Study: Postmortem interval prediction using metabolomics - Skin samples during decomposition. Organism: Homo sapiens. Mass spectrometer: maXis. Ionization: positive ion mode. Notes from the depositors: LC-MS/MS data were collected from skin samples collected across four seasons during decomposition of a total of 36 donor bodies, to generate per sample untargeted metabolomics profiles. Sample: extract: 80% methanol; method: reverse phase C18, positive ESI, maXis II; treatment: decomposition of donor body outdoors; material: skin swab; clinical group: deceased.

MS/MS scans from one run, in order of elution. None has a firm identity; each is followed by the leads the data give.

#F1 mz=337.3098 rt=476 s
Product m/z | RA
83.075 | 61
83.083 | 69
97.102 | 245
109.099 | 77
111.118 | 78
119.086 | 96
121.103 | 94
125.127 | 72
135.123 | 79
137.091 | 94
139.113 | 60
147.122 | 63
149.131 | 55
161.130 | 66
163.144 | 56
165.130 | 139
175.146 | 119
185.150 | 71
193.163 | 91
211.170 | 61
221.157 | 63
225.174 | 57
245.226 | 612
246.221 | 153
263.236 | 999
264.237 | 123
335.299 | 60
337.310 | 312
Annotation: Probably FA 18:2 ester of butanol, C22H40O2, as [M+H]+.

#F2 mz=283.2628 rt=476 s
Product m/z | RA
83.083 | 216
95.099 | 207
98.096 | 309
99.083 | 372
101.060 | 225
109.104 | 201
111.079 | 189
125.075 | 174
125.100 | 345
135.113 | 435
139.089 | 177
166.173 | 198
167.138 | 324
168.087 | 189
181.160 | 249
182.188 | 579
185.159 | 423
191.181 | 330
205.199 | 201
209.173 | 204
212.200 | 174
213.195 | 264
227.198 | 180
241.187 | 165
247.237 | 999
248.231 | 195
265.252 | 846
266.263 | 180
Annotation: Losses from the precursor: H2O to 265.252. The ion is C18H35O2+.

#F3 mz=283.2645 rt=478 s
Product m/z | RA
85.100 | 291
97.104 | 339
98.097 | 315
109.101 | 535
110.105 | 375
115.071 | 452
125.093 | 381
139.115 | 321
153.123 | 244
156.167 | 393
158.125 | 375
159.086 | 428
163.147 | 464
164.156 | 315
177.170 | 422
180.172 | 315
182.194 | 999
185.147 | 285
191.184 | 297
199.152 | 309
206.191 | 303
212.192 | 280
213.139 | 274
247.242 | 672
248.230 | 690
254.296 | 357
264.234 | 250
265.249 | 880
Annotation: Losses from the precursor: 2 H2O to 247.242. The ion is C18H35O2+. A better scan would help confirm this.

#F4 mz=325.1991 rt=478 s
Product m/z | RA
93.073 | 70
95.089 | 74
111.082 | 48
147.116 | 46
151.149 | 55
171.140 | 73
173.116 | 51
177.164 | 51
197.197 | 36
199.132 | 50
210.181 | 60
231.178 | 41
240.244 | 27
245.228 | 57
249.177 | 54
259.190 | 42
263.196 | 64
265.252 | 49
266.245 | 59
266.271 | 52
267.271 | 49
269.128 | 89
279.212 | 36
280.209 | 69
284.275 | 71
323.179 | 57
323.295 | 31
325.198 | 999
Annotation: Low-mass fragments fit 151.149 C11H19+, 111.082 C7H11O+.

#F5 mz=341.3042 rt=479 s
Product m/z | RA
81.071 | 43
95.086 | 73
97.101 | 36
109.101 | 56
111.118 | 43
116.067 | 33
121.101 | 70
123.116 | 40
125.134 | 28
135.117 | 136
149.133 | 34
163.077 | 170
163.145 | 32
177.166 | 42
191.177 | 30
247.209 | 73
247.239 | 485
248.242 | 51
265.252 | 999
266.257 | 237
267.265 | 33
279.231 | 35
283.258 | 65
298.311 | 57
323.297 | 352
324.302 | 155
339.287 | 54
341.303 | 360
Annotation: Losses from the precursor: H2O to 323.297. C21H41O3+; most likely C21H40O3 as [M+H]+. No structure assigned. Likely class: Fatty Acyls.

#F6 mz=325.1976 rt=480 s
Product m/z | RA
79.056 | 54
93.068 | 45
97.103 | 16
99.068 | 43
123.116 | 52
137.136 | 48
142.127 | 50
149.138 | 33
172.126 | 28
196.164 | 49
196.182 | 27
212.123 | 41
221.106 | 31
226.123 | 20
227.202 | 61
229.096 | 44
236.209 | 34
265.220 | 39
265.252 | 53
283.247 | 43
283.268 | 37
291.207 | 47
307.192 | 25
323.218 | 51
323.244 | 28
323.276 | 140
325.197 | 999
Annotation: Low-mass fragments fit 149.138 C5H17N4O+, 79.056 C6H7+.

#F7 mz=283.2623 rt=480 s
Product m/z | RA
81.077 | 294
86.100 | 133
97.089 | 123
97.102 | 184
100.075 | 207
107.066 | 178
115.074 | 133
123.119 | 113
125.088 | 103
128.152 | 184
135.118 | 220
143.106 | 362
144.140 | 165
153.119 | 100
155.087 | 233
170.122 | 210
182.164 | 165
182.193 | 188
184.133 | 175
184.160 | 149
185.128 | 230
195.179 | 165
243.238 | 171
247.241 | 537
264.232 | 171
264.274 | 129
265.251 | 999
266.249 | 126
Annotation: Losses from the precursor: H2O to 265.251, 2 H2O to 247.241. C18H35O2+; most likely C18H34O2 as [M+H]+. No structure assigned.

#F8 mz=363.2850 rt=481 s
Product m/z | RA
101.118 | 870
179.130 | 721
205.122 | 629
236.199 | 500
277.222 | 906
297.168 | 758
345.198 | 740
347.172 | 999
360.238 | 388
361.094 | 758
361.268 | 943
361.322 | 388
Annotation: Ion formula probably C21H40NaO3+. This ion alone may not settle the call.

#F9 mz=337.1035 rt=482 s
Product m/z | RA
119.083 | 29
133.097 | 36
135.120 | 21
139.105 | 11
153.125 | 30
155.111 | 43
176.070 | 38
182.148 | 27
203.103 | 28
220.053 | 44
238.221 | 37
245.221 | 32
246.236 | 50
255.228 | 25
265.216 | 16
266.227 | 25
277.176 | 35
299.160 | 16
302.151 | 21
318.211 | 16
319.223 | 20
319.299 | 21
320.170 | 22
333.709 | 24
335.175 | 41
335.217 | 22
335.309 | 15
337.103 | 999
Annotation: The ion is C18H18NaO5+. This ion alone may not settle the call.

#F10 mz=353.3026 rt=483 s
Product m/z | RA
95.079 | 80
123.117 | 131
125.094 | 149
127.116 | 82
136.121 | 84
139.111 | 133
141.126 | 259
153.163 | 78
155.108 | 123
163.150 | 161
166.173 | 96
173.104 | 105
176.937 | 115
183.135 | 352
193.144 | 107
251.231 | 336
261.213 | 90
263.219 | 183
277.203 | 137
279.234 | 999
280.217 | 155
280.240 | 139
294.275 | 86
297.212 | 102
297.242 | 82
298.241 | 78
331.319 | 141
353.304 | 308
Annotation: Ion formula probably C22H41O3+. A better scan would help confirm this.
Candidates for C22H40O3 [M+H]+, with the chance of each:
- tert-butyl 9-oxooctadec-10-enoate, CCCCCCCC=CC(=O)CCCCCCCC(=O)OC(C)(C)C: 0.10
- not listed: 0.90

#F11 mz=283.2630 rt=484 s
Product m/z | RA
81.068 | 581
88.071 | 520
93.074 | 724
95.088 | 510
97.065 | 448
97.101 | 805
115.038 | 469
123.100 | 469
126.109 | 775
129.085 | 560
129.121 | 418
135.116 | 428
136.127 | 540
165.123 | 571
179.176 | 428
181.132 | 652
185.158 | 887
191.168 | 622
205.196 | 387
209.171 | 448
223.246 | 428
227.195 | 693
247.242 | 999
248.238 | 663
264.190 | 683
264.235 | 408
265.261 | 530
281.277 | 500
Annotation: Losses from the precursor: 2 H2O to 247.242. Ion formula probably C18H35O2+. Some main peaks are unassigned, so the spectrum may be mixed.

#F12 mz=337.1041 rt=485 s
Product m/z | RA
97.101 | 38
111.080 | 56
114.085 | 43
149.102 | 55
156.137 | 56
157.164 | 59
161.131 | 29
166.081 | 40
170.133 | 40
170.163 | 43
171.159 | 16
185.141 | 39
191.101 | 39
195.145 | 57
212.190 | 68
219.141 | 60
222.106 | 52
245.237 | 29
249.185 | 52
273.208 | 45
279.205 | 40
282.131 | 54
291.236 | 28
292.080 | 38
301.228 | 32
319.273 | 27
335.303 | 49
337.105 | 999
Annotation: Ion formula probably C18H18NaO5+. This ion alone may not settle the call.

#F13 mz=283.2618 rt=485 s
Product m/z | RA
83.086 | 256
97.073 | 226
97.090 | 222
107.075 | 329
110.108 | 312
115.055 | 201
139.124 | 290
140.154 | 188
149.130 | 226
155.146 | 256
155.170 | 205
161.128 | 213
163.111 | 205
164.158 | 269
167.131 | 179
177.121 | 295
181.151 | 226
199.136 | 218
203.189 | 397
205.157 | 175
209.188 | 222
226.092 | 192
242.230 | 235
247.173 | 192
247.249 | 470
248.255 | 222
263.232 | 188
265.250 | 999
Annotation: Losses from the precursor: H2O to 265.250. Low-mass fragments fit 83.086 C6H11+.

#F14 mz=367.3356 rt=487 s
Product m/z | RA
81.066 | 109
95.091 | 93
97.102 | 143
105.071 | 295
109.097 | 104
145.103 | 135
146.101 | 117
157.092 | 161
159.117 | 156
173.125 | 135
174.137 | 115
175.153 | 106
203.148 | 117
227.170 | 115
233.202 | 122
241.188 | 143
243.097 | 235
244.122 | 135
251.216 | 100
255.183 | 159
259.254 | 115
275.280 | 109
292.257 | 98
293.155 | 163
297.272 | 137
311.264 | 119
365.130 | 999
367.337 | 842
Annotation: Ion formula probably C27H43+. A better scan would help confirm this. Some main peaks are unassigned, so the spectrum may be mixed.

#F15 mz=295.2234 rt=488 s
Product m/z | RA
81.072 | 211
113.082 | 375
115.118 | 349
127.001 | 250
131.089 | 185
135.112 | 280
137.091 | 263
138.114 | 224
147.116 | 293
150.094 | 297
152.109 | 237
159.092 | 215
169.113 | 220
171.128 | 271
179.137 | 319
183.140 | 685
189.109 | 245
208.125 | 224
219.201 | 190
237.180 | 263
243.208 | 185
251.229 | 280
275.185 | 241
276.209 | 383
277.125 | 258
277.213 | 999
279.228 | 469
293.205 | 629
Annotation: Losses from the precursor: H2O to 277.213. Ion formula probably C18H31O3+. A better scan would help confirm this. Some main peaks are unassigned, so the spectrum may be mixed.

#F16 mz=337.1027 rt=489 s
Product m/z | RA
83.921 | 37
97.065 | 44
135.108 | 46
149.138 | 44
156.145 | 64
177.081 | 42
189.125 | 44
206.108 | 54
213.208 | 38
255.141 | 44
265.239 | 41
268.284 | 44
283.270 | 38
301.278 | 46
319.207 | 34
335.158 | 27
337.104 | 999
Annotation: Ion formula probably C18H18NaO5+. This ion alone may not settle the call.

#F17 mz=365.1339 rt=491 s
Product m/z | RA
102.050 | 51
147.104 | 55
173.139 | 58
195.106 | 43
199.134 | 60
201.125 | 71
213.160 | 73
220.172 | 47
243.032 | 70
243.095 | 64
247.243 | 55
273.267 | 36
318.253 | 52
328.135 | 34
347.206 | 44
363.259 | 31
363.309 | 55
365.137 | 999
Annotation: Ion formula probably C20H22NaO5+. This ion alone may not settle the call.

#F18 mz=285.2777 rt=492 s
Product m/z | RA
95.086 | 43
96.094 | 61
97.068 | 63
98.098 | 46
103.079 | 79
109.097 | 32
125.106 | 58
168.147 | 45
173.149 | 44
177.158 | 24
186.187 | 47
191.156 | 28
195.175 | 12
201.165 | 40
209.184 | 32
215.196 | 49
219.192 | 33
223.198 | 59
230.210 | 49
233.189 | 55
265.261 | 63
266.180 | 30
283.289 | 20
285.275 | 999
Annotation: Not annotated.

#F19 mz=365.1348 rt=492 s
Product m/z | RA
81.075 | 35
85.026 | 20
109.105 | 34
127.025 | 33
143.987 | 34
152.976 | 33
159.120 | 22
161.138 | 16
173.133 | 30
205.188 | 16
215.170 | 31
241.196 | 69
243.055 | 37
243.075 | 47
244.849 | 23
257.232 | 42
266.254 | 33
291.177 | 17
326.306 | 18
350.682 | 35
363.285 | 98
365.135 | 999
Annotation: Ion formula probably C20H22NaO5+. This ion alone may not settle the call.
